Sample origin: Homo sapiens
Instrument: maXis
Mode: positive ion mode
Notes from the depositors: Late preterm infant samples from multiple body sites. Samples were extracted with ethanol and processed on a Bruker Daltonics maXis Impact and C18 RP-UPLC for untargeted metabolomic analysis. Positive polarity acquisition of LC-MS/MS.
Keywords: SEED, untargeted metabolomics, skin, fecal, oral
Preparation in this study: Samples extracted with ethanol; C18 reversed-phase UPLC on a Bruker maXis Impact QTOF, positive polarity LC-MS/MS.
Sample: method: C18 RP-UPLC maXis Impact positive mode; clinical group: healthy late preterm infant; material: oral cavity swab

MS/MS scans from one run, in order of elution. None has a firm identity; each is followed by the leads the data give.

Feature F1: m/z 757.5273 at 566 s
117.0916:4 (C6H13O2+),
157.1060:2,
157.1222:1 (C9H17O2+),
175.1338:3 (C9H19O3+),
184.0752:6,
186.1255:3 (C11H17NNa+),
233.1757:2,
313.1988:2,
331.2115:2,
389.2557:3,
447.2966:6,
448.3006:1,
505.3407:4,
563.3832:5,
621.4261:4,
679.4711:3,
737.5055:2,
757.5278:100 (precursor)
Result: Tentative composition C42H75N2NaO6P+. This ion alone may not settle the call.

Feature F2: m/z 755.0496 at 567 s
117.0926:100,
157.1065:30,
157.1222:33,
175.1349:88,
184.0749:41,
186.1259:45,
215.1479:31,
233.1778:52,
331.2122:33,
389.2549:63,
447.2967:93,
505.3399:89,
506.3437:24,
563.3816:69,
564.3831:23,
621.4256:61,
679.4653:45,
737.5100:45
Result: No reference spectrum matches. Formula: undetermined. Fragments with one fitting formula: 117.0926 C6H13O2+.

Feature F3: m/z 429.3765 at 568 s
81.0720:7,
95.0870:12 (C7H11+),
107.0869:5 (C8H11+),
109.1025:10 (C8H13+),
133.1006:6 (C10H13+),
135.1171:8 (C10H15+),
145.1022:7 (C11H13+),
147.1180:6 (C11H15+),
149.1343:5 (C11H17+),
157.1029:9 (C12H13+),
159.1190:13,
163.1144:6,
173.1345:6 (C13H17+),
175.1134:18 (C12H15O+),
393.3551:12 (C29H45+ (2 H2O lost)),
411.3662:25 (C29H47O+ (H2O lost)),
412.3699:9,
429.3765:100 (precursor)
Result: Tentatively CCC(CCC(C)C1CCC2C3C(=O)C=C4CC(O)CCC4(C)C3CCC12C)C(C)C or a related isomer (C29H48O2, [M+H]+).
Chance of each structure for C29H48O2 [M+H]+: 24% CCC(CCC(C)C1CCC2C3C(=O)C=C4CC(O)CCC4(C)C3CCC12C)C(C)C; 10% 6alpha-hydroxystigmast-4-en-3-one, CCC(CCC(C)C1CCC2C3CC(O)C4=CC(=O)CCC4(C)C3CCC12C)C(C)C; 5% CCC(CCC(C)C1CCC2C3C(C=O)=C4CC(O)CCC4(C)C3CCC12C)C(C)C; 61% not listed

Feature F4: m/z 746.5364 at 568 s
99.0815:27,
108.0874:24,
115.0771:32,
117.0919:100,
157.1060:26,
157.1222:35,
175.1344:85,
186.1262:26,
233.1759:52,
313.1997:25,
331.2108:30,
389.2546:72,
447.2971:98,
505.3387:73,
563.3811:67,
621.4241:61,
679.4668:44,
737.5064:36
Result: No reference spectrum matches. Formula: undetermined. Fragments with one fitting formula: 115.0771 C6H11O2+.

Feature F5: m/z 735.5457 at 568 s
87.0462:23,
99.0821:21 (C6H11O+),
108.0878:27,
115.0756:26 (C6H11O2+),
117.0920:55 (C6H13O2+),
137.1082:24,
157.1232:35 (C9H17O2+),
166.1287:7,
175.1337:33 (C9H19O3+),
184.0745:100 (C5H15NO4P+),
185.0795:8,
233.1772:19,
282.2838:7,
291.2202:8,
309.2296:6,
425.3120:6 (C20H46N2O5P+),
554.5244:9,
555.5175:6 (C38H67O2+)
Result: Tentative composition C42H76N2O6P+. A better scan would help confirm this.

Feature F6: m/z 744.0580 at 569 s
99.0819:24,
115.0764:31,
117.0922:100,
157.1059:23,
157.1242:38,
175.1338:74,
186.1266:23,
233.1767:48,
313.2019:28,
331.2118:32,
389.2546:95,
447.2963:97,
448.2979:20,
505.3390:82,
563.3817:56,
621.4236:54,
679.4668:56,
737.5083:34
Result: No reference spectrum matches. Formula: undetermined. Fragments with one fitting formula: 157.1242 C9H17O2+, 99.0819 C6H11O+.

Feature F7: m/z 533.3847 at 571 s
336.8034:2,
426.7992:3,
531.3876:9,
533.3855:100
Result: Tentative composition C30H54NaO6+. This ion alone may not settle the call.

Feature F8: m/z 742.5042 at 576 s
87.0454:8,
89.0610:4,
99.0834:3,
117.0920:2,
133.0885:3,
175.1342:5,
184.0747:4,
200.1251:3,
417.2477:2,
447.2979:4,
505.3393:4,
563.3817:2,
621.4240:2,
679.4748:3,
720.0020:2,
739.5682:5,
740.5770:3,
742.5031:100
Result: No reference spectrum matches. Formula: undetermined. Fragments with one fitting formula: 89.0610 C4H9O2+, 87.0454 C4H7O2+.

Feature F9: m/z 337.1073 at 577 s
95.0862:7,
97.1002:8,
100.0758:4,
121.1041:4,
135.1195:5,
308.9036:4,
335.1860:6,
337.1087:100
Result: Tentative composition C18H18NaO5+. A better scan would help confirm this.

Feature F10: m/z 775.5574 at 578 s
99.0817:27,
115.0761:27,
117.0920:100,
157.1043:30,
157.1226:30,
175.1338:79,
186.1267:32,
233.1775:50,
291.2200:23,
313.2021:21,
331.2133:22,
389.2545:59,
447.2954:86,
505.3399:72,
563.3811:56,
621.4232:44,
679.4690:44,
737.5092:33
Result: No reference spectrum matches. Formula: undetermined. Fragments with one fitting formula: 99.0817 C6H11O+.

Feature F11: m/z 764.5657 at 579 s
79.0672:10,
87.0455:42 (C4H7O2+),
99.0822:27 (C6H11O+),
101.0983:12,
108.0871:78,
115.0761:52 (C6H11O2+),
117.0921:99 (C6H13O2+),
137.1063:29,
157.1245:44,
166.1281:20,
173.1186:9 (C9H17O3+),
175.1346:100 (C9H19O3+),
184.0746:52 (C5H15NO4P+),
185.0766:10,
233.1756:35 (C12H25O4+),
234.1829:8,
291.2170:12,
761.5803:10
Result: A weak lead: PC O-36:6, C44H78NO7P, [M+H]+. A better scan would help confirm this.

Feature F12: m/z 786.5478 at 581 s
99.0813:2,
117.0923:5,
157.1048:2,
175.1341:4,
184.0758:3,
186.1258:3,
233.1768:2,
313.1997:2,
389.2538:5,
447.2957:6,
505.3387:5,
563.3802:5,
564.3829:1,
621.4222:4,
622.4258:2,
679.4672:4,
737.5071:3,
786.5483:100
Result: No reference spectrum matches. Formula: undetermined. Fragments with one fitting formula: 117.0923 C6H13O2+.

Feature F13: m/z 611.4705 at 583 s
95.0870:5 (C7H11+),
133.0884:8,
337.1057:4,
405.3593:4 (C23H49O5+),
423.3647:100 (C30H47O+),
424.3691:30,
425.3732:5,
609.3494:13,
609.4858:4
Result: C39H63O5+; most likely C39H62O5 as [M+H]+. No structure assigned. Likely class: Prenol lipids.

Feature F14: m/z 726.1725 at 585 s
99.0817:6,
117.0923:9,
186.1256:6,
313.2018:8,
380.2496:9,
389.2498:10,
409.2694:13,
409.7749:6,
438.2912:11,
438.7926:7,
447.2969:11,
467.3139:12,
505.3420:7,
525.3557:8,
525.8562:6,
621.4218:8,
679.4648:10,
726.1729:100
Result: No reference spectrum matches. Formula: undetermined. Fragments with one fitting formula: 117.0923 C6H13O2+, 99.0817 C6H11O+.

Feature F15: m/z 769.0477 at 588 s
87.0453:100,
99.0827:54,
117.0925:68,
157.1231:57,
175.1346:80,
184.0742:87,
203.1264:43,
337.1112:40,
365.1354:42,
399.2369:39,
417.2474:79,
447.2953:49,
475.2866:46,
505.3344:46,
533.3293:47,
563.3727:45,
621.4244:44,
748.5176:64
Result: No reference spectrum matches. Formula: undetermined. Fragments with one fitting formula: 117.0925 C6H13O2+, 87.0453 C4H7O2+.

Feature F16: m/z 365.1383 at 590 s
97.1023:4 (C7H13+),
243.1029:8 (C15H15O3+),
365.1387:100 (precursor)
Result: Tentative composition C20H22NaO5+. A better scan would help confirm this.

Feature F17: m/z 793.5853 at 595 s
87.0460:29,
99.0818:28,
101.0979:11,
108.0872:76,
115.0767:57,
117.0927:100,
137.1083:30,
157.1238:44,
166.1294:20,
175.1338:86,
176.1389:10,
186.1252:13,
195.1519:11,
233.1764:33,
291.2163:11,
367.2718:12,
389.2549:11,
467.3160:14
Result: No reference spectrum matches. Formula: undetermined. Fragments with one fitting formula: 157.1238 C9H17O2+, 137.1083 C8H13N2+, 117.0927 C6H13O2+, 115.0767 C6H11O2+, 101.0979 C6H13O+, 99.0818 C6H11O+.

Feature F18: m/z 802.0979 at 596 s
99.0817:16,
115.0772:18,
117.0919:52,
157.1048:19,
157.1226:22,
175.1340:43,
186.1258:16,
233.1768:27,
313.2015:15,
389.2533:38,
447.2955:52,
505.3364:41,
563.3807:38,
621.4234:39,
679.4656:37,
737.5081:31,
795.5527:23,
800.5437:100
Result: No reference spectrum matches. Formula: undetermined. Fragments with one fitting formula: 99.0817 C6H11O+.

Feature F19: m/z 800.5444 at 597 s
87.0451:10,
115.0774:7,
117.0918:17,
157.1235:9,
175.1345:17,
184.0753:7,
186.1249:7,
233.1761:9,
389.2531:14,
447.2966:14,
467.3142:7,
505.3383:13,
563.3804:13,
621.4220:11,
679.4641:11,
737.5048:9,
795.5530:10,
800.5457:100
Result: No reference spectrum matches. Formula: undetermined. Fragments with one fitting formula: 87.0451 C4H7O2+.

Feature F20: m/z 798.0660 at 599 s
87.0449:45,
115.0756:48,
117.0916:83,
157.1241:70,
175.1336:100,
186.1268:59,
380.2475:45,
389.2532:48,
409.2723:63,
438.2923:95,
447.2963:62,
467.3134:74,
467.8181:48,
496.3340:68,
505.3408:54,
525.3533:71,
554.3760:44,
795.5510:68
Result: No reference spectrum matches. Formula: undetermined. Fragments with one fitting formula: 157.1241 C9H17O2+, 87.0449 C4H7O2+.

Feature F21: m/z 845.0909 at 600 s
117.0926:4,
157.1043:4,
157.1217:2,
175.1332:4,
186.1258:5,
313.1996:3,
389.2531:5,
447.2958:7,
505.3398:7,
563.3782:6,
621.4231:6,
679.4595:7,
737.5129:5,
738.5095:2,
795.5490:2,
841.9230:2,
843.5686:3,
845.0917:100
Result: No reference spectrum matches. Formula: undetermined. Fragments with one fitting formula: 117.0926 C6H13O2+.

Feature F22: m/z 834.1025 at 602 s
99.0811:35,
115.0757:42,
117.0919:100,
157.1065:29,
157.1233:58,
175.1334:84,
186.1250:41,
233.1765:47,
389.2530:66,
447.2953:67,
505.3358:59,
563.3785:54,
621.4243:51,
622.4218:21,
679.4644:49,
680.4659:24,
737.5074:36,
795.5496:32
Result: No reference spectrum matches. Formula: undetermined.

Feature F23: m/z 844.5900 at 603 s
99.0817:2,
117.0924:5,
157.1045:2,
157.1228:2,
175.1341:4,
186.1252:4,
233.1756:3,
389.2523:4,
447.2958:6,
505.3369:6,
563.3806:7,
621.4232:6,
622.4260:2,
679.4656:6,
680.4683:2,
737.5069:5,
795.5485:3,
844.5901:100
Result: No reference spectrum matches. Formula: undetermined. Fragments with one fitting formula: 117.0924 C6H13O2+, 99.0817 C6H11O+.

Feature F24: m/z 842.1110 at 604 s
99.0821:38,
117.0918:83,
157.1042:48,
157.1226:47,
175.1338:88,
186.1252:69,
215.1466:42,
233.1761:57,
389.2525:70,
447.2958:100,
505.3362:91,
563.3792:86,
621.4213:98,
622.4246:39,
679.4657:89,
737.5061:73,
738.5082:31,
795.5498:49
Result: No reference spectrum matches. Formula: undetermined. Fragments with one fitting formula: 99.0821 C6H11O+.

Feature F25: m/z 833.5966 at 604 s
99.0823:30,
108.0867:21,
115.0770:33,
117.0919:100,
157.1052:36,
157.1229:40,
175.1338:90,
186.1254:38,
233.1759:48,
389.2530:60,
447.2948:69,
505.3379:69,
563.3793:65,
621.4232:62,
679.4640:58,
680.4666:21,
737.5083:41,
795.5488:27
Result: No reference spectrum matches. Formula: undetermined. Fragments with one fitting formula: 115.0770 C6H11O2+.
